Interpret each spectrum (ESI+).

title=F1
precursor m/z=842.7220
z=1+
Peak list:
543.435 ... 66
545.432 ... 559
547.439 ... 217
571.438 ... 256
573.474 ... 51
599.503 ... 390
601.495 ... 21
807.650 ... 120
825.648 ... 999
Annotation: Ion formula probably C53H96NO6+. Some main peaks are unassigned, so the spectrum may be mixed. RT = 26.1 min

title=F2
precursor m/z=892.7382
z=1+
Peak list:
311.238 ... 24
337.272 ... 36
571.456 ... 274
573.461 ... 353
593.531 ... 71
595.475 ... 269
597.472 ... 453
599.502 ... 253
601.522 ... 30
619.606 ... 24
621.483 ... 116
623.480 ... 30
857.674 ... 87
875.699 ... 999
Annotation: The ion is C57H98NO6+. RT = 26.1 min

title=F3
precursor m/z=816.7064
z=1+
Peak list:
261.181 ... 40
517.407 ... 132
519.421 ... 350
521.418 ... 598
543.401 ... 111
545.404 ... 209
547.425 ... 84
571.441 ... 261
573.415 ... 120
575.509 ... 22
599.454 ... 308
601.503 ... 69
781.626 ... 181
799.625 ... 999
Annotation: Ion formula probably C51H94NO6+. Some main peaks are unassigned, so the spectrum may be mixed. RT = 26.2 min

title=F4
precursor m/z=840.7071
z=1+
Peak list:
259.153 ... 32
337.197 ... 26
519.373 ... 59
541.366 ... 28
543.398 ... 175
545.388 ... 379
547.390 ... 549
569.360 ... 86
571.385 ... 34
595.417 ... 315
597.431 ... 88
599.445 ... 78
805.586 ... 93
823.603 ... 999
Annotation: The ion is C53H94NO6+. A better scan would help confirm this. Some main peaks are unassigned, so the spectrum may be mixed. RT = 25.8 min

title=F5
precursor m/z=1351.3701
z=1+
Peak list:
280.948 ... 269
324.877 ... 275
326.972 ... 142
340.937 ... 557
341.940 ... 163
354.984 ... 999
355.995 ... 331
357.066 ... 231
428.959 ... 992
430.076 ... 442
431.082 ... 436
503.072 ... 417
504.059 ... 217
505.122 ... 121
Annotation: Likely siloxane background ion. A better scan would help confirm this. RT = 26.3 min

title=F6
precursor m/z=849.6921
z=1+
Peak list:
95.085 ... 11 [C7H11+]
109.101 ... 7 [C8H13+]
263.237 ... 12 [C18H31O+]
303.229 ... 9 [C18H32NaO2+]
545.456 ... 7
547.472 ... 141
549.487 ... 7
567.440 ... 9
569.454 ... 160
573.488 ... 25 [C37H65O4+]
595.470 ... 32
599.503 ... 68
621.486 ... 99 [C39H66NaO4+]
849.693 ... 999 [precursor]
Annotation: Ion formula probably C53H94NaO6+. RT = 26.7 min

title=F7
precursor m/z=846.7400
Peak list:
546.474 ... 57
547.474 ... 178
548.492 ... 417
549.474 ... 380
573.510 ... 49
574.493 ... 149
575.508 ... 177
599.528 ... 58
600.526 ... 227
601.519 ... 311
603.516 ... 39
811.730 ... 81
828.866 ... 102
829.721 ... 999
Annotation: Ion formula probably C53H98NO6+. The selected precursor is its M+2 isotope peak. RT = 26.6 min

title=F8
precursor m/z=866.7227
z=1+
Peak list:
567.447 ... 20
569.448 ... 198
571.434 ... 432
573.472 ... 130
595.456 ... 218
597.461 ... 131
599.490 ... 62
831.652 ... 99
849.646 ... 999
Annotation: The ion is C55H96NO6+. Some main peaks are unassigned, so the spectrum may be mixed. RT = 25.8 min

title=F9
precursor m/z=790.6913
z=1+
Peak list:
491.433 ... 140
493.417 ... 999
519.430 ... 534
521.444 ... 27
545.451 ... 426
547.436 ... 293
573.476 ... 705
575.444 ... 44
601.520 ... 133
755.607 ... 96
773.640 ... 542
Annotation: The ion is C49H92NO6+. RT = 26.0 min

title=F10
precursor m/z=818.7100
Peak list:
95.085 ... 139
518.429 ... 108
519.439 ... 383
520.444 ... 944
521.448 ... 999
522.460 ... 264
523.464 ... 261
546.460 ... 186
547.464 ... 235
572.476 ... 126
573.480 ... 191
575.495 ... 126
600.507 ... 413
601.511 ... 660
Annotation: Ion formula probably C51H94NO6+. The selected precursor is its M+2 isotope peak. RT = 26.1 min

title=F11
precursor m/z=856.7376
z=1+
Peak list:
261.202 ... 21
557.436 ... 42
559.461 ... 302 [C35H61NO4+•]
561.474 ... 362 [C35H63NO4+•]
563.487 ... 28
571.433 ... 57
573.471 ... 34
583.466 ... 23
585.478 ... 73
587.490 ... 22
597.477 ... 335 [C38H63NO4+•]
599.511 ... 204
821.676 ... 111
839.703 ... 999
Annotation: The ion is C54H98NO6+. Likely class: Glycerolipids. RT = 26.5 min

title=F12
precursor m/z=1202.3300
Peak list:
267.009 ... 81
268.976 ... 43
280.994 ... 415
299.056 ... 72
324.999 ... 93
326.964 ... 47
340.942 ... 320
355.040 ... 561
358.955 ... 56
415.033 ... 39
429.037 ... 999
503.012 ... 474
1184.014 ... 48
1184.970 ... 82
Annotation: Likely siloxane background ion. A better scan would help confirm this. RT = 25.9 min

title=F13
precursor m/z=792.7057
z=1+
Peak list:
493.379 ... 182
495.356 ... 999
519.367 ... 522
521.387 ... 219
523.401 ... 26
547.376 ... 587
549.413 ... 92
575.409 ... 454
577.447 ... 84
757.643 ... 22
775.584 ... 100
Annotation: Ion formula probably C49H94NO6+. Some main peaks are unassigned, so the spectrum may be mixed. RT = 26.6 min

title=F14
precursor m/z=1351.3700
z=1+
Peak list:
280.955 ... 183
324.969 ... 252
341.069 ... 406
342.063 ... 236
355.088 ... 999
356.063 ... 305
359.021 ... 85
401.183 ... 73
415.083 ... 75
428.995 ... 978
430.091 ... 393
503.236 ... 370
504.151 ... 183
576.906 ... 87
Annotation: Likely siloxane background ion. A better scan would help confirm this. RT = 26.4 min

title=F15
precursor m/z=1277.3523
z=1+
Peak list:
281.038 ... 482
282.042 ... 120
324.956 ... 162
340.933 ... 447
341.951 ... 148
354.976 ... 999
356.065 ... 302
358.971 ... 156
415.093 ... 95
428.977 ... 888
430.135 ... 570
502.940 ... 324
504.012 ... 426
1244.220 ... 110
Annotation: Likely siloxane background ion. A better scan would help confirm this. RT = 26.2 min

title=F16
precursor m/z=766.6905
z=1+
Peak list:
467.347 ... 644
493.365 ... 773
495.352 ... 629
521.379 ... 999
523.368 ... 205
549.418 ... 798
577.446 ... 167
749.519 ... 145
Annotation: Ion formula probably C47H92NO6+. Some main peaks are unassigned, so the spectrum may be mixed. RT = 26.5 min

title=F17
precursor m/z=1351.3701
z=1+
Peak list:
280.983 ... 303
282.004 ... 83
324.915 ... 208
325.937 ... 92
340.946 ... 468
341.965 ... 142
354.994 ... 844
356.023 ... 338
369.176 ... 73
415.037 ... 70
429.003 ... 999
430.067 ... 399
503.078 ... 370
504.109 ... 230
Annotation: Likely siloxane background ion. A better scan would help confirm this. RT = 26.3 min

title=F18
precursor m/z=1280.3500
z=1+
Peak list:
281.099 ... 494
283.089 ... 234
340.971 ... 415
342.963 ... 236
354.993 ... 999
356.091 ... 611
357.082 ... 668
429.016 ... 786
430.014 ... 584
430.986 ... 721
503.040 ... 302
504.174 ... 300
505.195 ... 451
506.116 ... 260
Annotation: Likely siloxane background ion. A better scan would help confirm this. RT = 26.0 min

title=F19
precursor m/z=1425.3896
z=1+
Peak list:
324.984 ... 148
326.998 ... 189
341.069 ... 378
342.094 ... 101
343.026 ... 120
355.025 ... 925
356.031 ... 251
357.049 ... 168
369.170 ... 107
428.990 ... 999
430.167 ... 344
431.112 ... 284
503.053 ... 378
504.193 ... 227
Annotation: Likely siloxane background ion. A better scan would help confirm this. RT = 26.6 min

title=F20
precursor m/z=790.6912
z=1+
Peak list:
491.420 ... 162
493.449 ... 898
495.462 ... 678
517.420 ... 799
519.450 ... 364
521.455 ... 256 [C33H61O4+]
545.484 ... 764
547.470 ... 290 [C35H63O4+]
549.507 ... 43
573.508 ... 643 [C34H69O6+]
575.502 ... 836 [C37H67O4+]
601.540 ... 98 [C36H73O6+]
755.657 ... 353 [C49H87O5+]
773.640 ... 999
Annotation: The ion is C49H92NO6+. RT = 26.1 min

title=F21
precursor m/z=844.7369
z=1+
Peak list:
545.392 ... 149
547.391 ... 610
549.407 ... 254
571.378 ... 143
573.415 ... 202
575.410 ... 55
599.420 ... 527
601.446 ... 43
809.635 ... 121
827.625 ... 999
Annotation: Ion formula probably C53H98NO6+. A better scan would help confirm this. Some main peaks are unassigned, so the spectrum may be mixed. RT = 26.7 min

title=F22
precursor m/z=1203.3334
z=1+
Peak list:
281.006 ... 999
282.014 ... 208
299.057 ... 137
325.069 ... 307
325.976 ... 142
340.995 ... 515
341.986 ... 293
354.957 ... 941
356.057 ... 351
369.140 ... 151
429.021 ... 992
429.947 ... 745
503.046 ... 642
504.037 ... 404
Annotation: Likely siloxane background ion. A better scan would help confirm this. RT = 25.9 min

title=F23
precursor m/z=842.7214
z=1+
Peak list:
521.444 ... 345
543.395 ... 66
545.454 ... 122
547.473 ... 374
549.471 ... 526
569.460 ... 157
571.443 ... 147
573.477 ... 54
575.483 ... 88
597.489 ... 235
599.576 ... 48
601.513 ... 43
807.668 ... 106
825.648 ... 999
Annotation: The ion is C53H96NO6+. RT = 26.4 min

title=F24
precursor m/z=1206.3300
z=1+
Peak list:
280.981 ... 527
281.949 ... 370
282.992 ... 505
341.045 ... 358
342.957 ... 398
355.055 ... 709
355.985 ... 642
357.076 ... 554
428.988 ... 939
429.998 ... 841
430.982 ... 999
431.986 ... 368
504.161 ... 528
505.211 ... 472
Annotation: Likely siloxane background ion. A better scan would help confirm this. RT = 25.7 min

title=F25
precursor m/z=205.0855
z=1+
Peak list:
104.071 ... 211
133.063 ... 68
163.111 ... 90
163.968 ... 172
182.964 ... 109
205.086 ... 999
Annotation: The ion is C12H13O3+. A better scan would help confirm this. RT = 25.9 min

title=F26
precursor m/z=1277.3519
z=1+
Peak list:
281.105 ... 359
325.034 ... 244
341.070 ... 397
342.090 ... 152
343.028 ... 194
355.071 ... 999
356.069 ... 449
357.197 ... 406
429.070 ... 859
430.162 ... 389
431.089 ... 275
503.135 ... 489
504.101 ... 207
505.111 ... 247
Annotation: Likely siloxane background ion. A better scan would help confirm this. RT = 26.0 min

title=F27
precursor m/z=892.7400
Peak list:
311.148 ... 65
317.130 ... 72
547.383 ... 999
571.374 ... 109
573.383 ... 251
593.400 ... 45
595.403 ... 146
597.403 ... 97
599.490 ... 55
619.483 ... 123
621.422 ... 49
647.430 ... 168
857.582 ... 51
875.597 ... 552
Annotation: The ion is C57H98NO6+. A better scan would help confirm this. RT = 26.3 min

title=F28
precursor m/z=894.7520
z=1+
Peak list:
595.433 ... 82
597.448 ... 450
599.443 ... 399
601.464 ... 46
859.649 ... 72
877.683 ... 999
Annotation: Ion formula probably C57H100NO6+. Some main peaks are unassigned, so the spectrum may be mixed. RT = 26.4 min

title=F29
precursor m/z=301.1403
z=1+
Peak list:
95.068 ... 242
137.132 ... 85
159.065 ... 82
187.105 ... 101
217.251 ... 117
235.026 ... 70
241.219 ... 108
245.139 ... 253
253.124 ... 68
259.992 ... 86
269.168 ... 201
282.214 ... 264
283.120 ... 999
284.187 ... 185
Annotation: Ion formula probably C16H22NaO4+. A better scan would help confirm this. Some main peaks are unassigned, so the spectrum may be mixed. RT = 26.0 min

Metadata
Sample origin: Homo sapiens
Mass spectrometer: LTQ Velos ETD
Method: LC-MS/MS lipidomics, positive mode
Clinical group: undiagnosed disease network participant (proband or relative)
Material: blood plasma
Title: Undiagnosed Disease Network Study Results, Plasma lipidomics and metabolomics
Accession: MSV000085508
